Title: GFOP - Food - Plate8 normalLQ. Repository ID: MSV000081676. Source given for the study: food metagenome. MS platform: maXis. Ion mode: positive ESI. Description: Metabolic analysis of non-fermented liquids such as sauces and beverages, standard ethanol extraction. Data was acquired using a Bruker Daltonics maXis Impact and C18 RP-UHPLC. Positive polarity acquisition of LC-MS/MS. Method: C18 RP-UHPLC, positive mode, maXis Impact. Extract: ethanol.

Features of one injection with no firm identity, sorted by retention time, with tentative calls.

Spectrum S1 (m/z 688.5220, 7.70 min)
strong (>30%): 89.0605 [C4H9O2+] 133.0862 177.1125 503.3076 [C22H47O12+]
medium (5-30%): 134.0897 221.1388 504.3111 688.5219 [precursor]
weak (<5%): 87.0452 90.0639 117.0911 131.0699 [C6H11O3+] 175.0973 178.1161 265.1658 283.1758 309.1915 327.2015 371.2296 415.2551 459.2830 505.3137
Ion C34H74NO12+, likely [M+NH4]+ of C34H70O12; structure open. Likely class: Organooxygen compounds. (p = 0.87).
Ranked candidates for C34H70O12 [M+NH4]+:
  0.36 CCCCCCCCCCCCOCCOCCOCCOCCOCCOCCOCCOCCOCCOCCOCCO
  0.04 CCCCCCCCCCC(C)OCCOCCOCCOCCOCCOCCOCCOCCOCCOCCOCCO (in silico)
  0.60 other

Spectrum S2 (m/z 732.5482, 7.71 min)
strong (>30%): 89.0605 [C4H9O2+] 133.0863 177.1125 547.3339 [C24H51O13+]
medium (5-30%): 134.0892 221.1386 265.1649 [C12H25O6+] 548.3358 732.5486 [precursor]
weak (<5%): 87.0454 117.0915 131.0711 [C6H11O3+] 175.0971 [C8H15O4+] 178.1161 283.1755 309.1919 327.2015 353.2206 503.3083 [C22H47O12+] 549.3370
Ion C36H78NO13+, likely [M+NH4]+ of C36H74O13; structure open. (p = 0.86).
Ranked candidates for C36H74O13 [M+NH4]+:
  0.24 CCCCCCCCCCCCOCCOCCOCCOCCOCCOCCOCCOCCOCCOCCOCCOCCO
  0.04 CCCCCCCCCCC(C)OCCOCCOCCOCCOCCOCCOCCOCCOCCOCCOCCOCCO (in silico)
  0.72 other

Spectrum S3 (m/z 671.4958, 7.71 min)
strong (>30%): 89.0606 [C4H9O2+] 133.0863 177.1131
medium (5-30%): 134.0887 178.1162 221.1387 459.2816 [C20H43O11+] 503.3079 [C22H47O12+]
weak (<5%): 87.0441 90.0635 117.0913 131.0712 [C6H11O3+] 175.0968 265.1622 283.1783 309.1909 355.2245 371.2283 415.2552 504.3113
Ion C34H71O12+, likely [M+H]+ of C34H70O12; structure open. (p = 0.74).
Ranked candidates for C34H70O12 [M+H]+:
  0.21 CCCCCCCCCCCCOCCOCCOCCOCCOCCOCCOCCOCCOCCOCCOCCO
  0.79 other

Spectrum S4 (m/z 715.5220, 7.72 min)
strong (>30%): 89.0601 [C4H9O2+] 133.0863 177.1127
medium (5-30%): 102.0680 117.0916 [C6H13O2+] 124.0807 134.0909 146.0922 157.1030 157.1216 [C9H17O2+] 168.1069 175.1320 [C9H19O3+] 221.1381 233.1755 [C12H25O4+] 313.1970 331.2079 389.2530 [C20H37O7+] 447.2950 503.3103 505.3362 547.3353 649.4530 [C34H65O11+ (C2H10O2 lost)]
Ion formula probably C36H75O13+. (p = 0.58).
Ranked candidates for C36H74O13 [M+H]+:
  0.31 CCCCCCCCCCCCOCCOCCOCCOCCOCCOCCOCCOCCOCCOCCOCCOCCO
  0.69 other

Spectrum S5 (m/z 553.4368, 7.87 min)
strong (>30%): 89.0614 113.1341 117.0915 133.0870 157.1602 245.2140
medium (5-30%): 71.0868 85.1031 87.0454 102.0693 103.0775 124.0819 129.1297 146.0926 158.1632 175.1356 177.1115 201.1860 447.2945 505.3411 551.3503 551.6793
By mass alone: 146.0926 C5H12N3O2+, 117.0915 C6H13O2+.

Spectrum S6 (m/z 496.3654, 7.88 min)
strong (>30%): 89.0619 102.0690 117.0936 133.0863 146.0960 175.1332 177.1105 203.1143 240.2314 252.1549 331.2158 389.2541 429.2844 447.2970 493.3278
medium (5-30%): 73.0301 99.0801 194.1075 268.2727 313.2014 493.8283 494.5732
By mass alone: 146.0960 C10H12N+, 99.0801 C6H11O+.

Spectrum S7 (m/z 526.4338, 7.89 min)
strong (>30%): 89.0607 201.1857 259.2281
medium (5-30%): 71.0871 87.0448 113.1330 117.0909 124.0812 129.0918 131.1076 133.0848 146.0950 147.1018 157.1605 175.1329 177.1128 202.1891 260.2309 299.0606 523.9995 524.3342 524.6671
By mass alone: 147.1018 C7H15O3+, 117.0909 C6H13O2+, 113.1330 C8H17+.

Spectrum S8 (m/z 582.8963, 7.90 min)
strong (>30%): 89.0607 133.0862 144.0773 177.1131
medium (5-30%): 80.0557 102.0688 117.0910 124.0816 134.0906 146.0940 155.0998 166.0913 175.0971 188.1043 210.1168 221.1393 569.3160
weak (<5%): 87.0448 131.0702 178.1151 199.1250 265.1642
By mass alone: 144.0773 C5H10N3O2+, 117.0910 C6H13O2+.

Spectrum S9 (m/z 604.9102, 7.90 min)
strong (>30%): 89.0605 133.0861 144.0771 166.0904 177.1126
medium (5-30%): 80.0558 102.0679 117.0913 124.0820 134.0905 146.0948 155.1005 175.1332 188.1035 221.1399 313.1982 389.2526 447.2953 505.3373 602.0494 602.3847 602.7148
By mass alone: 144.0771 C5H10N3O2+, 117.0913 C6H13O2+.

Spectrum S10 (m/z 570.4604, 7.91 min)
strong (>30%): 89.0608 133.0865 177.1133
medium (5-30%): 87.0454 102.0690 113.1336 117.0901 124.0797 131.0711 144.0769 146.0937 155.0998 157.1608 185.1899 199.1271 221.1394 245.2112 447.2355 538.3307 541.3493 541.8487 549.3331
Ion formula probably C29H64NO9+. The call may need more than this one scan.

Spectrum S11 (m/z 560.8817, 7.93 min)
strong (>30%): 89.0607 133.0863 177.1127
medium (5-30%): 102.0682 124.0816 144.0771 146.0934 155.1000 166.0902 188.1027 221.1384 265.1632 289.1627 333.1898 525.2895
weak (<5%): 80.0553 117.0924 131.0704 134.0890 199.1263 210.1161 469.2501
By mass alone: 144.0771 C5H10N3O2+.

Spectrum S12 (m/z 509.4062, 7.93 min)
strong (>30%): 89.0605 133.0860 177.1118
medium (5-30%): 71.0869 87.0448 [C4H7O2+] 90.0645 102.0685 113.1339 117.0919 [C6H13O2+] 124.0812 131.1073 [C7H15O2+] 144.0770 147.1001 155.1006 157.1592 [C10H21O+] 166.0904 201.1857 [C12H25O2+] 221.1390 259.2280 289.1621 299.0623 300.0652
Ion formula probably C27H57O8+. The call may need more than this one scan. (p = 0.56).
Ranked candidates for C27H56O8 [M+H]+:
  0.15 CCCCCCCCCCCCCOCCOCCOCCOCCOCCOCCOCCO
  0.06 CC(C)CCCCCCCCCCOCCOCCOCCOCCOCCOCCOCCO
  0.79 other

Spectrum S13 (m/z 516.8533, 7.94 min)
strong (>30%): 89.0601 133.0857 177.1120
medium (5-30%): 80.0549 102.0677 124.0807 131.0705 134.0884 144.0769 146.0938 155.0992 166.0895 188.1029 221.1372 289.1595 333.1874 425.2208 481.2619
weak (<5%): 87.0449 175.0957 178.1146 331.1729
By mass alone: 144.0769 C5H10N3O2+, 131.0705 C6H11O3+, 89.0601 C4H9O2+. Commonly read as 89.0601 (polyethylene glycol unit), though other structures fit.

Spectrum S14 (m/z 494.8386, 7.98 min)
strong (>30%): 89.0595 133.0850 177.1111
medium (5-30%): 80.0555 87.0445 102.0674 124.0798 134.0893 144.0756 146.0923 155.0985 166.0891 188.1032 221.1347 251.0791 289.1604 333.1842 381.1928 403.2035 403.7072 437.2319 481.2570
By mass alone: 146.0923 C5H12N3O2+, 89.0595 C4H9O2+, 87.0445 C4H7O2+. Commonly read as 89.0595 (polyethylene glycol unit), though other structures fit.

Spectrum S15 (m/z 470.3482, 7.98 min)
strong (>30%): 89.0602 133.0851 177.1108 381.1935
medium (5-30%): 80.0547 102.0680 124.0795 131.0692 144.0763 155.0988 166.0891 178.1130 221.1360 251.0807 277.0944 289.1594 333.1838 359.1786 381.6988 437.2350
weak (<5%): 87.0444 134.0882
Ion formula probably C26H48NO6+.

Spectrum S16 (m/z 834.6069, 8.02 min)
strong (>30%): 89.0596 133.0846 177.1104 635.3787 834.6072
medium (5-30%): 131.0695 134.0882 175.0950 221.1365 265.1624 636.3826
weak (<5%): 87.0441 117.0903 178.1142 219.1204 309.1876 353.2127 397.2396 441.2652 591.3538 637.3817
Ion formula probably C48H84NO10+. The call may need more than this one scan.

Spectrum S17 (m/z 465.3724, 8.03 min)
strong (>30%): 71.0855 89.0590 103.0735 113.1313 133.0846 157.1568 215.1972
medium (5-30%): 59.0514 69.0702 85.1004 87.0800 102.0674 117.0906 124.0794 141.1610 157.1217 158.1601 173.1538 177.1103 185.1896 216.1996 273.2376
By mass alone: 173.1538 C10H21O2+, 71.0855 C5H11+, 69.0702 C5H9+.

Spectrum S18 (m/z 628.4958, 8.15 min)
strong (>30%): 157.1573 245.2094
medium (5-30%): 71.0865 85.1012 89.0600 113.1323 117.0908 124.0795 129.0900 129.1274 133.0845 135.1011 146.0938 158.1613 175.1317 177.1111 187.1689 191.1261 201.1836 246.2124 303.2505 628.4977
By mass alone: 135.1011 C6H15O3+, 129.1274 C8H17O+, 117.0908 C6H13O2+, 113.1323 C8H17+, 89.0600 C4H9O2+, 85.1012 C6H13+. Commonly read as 89.0600 (polyethylene glycol unit), though other structures fit.

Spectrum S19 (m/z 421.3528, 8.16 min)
strong (>30%): 89.0606 133.0856 177.1136 239.1490 [C10H23O6+]
medium (5-30%): 71.0865 [C5H11+] 87.0434 [C4H7O2+] 117.0921 [C6H13O2+] 134.0898 151.0968 [C6H15O4+] 171.1761 195.1235 [C8H19O5+] 203.1105 229.2155 [C14H29O2+] 240.1544
weak (<5%): 59.0522 72.0898 90.0648 172.1765 178.1213 249.1005 289.1613 347.1718
Ion formula probably C23H49O6+. This ion alone may not settle the call. (p = 0.56)

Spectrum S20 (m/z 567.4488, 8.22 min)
strong (>30%): 89.0606 [C4H9O2+] 133.0867 177.1126 201.1857 [C12H25O2+]
medium (5-30%): 71.0871 85.1022 87.0448 [C4H7O2+] 102.0677 113.1338 117.0914 [C6H13O2+] 124.0808 129.0912 [C7H13O2+] 131.1069 [C7H15O2+] 144.0781 146.0940 147.1021 [C7H15O3+] 157.1594 [C10H21O+] 166.0911 188.1034 210.1180 221.1378 259.2276 [C15H31O3+]
Ion C30H63O9+, likely [M+H]+ of C30H62O9; structure open. A better scan would help confirm this. (p = 0.80)

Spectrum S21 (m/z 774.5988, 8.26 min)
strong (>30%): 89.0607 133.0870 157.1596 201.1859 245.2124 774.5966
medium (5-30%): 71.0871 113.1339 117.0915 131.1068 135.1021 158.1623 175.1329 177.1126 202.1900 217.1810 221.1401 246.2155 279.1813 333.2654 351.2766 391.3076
By mass alone: 135.1021 C6H15O3+, 131.1068 C7H15O2+, 117.0915 C6H13O2+.

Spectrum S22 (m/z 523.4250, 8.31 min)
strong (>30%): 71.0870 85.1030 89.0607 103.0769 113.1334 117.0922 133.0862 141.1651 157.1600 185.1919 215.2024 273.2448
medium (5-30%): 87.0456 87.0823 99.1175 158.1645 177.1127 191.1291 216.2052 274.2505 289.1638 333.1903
Unknown.
